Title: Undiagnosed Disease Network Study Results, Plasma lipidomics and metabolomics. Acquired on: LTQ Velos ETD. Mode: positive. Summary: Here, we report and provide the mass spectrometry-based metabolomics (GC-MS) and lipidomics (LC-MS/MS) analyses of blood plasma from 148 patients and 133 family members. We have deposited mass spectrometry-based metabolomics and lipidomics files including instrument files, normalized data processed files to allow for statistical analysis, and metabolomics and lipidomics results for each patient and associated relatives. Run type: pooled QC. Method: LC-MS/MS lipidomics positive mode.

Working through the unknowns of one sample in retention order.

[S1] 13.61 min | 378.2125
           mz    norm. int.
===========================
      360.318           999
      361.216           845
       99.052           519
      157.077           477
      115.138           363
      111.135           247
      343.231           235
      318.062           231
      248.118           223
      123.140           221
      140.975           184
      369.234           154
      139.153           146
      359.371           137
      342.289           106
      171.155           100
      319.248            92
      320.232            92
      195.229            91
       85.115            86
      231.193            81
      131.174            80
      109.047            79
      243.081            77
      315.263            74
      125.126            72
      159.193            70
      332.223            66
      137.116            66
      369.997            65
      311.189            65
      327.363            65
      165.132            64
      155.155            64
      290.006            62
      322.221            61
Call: Tentative composition C17H32NO8+. This scan alone may not settle the call.

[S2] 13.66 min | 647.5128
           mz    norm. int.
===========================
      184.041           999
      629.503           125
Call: Tentative composition C35H72N2O6P+. This scan alone may not settle the call. (p = 0.77).
Fragment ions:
629.503 C35H70N2O5P+ loss of H2O

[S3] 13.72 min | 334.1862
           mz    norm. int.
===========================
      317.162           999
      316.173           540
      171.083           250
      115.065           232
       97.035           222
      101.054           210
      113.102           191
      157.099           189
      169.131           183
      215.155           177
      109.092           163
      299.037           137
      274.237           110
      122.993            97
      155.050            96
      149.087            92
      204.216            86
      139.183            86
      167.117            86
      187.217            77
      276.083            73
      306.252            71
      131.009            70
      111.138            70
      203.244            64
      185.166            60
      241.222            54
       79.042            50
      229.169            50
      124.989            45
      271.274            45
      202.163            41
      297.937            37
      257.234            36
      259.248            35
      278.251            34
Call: Tentative composition C15H28NO7+. This scan alone may not settle the call.
